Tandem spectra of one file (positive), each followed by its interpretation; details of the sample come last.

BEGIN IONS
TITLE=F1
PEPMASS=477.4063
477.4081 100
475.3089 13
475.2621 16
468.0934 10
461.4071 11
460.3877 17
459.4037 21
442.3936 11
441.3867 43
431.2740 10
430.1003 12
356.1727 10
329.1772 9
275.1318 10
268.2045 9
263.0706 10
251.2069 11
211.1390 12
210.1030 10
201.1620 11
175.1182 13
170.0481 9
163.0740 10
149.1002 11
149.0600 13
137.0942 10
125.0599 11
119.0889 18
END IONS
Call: Mass differences fit 2 H2O to 441.3867. Small ions: 125.0599 C7H9O2+. Observed at 4.2 min.

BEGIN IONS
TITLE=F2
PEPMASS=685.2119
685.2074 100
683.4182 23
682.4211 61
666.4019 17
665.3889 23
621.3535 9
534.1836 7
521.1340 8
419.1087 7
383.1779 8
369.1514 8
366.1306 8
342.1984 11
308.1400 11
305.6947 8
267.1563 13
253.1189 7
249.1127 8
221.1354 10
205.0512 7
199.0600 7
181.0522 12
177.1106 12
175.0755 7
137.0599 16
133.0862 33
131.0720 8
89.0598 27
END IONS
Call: Small ions: 133.0862 C6H13O3+, 89.0598 C4H9O2+. Observed at 2.8 min.

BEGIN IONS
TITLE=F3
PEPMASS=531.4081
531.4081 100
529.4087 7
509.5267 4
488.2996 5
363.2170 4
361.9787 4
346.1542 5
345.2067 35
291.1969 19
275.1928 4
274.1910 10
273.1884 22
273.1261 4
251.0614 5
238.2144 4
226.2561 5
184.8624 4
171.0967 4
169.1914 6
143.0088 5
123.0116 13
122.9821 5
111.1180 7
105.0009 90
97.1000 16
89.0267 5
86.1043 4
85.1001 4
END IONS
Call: Main product ions: 291.1969 C18H27O3+, 273.1884 C15H29O2S+, 123.0116 C3H7O3S+, 105.0009 C3H5O2S+. Likely CCCCCCCCCCCCOC(=O)CCSCCC(=O)OCCCCCCC(O)CCCCC or a close isomer (C30H58O5S, [M+H]+). Class: Carboxylic acids and derivatives. Observed at 9.2 min.
Possible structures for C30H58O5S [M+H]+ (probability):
  CCCCCCCCCCCCOC(=O)CCSCCC(=O)OCCCCCCC(O)CCCCC, p=0.14
  Didodecyl 3,3'-sulphinylbispropionate, CCCCCCCCCCCCOC(=O)CC[S+]([O-])CCC(=O)OCCCCCCCCCCCC, p=0.14
  CCCCCCCCCCCCOC(=O)CCSCC(O)C(=O)OCCCCCCCCCCCC, p=0.07
  other, p=0.65

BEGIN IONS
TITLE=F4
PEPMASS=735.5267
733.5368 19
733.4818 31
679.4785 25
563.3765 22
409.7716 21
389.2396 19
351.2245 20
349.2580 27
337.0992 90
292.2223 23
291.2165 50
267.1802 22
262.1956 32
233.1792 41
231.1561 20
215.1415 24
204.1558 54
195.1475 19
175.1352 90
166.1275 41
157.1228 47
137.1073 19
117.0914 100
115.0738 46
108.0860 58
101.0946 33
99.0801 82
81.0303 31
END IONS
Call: Small ions: 157.1228 C9H17O2+, 137.1073 C8H13N2+, 117.0914 C6H13O2+. Observed at 8.4 min.

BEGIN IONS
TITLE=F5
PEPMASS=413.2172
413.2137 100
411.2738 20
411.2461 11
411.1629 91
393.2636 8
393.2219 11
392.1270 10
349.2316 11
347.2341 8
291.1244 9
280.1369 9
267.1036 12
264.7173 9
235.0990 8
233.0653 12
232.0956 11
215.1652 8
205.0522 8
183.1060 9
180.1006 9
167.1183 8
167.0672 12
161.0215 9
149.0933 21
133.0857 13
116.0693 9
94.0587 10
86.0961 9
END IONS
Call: Small ions: 167.1183 C9H15N2O+, 86.0961 C5H12N+. Observed at 3.8 min.

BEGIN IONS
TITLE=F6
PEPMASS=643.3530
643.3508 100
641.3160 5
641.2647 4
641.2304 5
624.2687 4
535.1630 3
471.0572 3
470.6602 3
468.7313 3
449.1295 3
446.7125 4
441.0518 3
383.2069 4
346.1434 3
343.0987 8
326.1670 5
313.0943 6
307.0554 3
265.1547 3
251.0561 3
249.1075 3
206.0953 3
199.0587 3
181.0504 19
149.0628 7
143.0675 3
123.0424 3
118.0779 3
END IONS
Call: Ion formula probably C27H56NaO15+. This ion alone may not settle the call. Observed at 2.7 min.

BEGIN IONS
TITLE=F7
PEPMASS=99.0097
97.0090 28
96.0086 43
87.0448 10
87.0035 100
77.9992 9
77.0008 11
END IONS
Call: No confident match or formula. Observed at 11.5 min.

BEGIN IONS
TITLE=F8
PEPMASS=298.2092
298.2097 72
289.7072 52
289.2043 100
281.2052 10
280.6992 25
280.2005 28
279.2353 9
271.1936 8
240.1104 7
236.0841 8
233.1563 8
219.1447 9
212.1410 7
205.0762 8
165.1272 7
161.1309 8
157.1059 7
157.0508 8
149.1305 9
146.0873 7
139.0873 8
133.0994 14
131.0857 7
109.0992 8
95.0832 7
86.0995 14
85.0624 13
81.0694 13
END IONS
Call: Small ions: 81.0694 C6H9+. Observed at 4.6 min.

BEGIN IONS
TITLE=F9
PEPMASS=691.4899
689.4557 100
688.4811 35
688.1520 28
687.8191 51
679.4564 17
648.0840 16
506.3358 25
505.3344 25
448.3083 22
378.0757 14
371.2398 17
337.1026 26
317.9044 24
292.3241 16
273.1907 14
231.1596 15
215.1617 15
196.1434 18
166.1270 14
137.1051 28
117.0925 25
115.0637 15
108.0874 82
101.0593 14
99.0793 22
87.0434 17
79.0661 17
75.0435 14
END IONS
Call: Small ions: 87.0434 C4H7O2+, 75.0435 C3H7O2+. Observed at 10.6 min.

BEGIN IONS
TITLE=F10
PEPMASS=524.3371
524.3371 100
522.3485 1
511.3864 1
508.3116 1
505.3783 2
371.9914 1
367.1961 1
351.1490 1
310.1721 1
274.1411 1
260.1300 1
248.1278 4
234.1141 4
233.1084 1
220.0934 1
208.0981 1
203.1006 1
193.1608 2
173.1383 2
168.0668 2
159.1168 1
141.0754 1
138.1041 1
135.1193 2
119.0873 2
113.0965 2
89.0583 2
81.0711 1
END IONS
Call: Small ions: 159.1168 C12H15+, 113.0965 C7H13O+. Observed at 5.6 min.

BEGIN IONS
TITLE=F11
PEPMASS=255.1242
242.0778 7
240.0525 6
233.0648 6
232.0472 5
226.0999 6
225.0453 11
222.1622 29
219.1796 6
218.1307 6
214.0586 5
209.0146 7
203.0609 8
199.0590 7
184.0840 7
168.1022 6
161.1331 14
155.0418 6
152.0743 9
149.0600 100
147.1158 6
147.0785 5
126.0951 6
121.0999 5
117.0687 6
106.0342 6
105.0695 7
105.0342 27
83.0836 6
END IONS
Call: Ion C13H19O5+, likely [M+H]+ of C13H18O5; structure open. A better scan would help confirm this. Observed at 3.3 min.
Possible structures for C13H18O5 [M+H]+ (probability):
  2-[2-(2-hydroxyethoxy)ethoxy]ethyl benzoate, O=C(OCCOCCOCCO)c1ccccc1, p=0.21
  CCOC1OC=C(C(=O)OC)C2CC=C(CO)C12, p=0.03
  other, p=0.76

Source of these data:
Species: Homo sapiens
Mass spectrometer: maXis
Study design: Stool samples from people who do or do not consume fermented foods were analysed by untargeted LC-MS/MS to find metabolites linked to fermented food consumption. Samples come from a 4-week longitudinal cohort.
Material: feces
Study: Danone fermentation study
Repository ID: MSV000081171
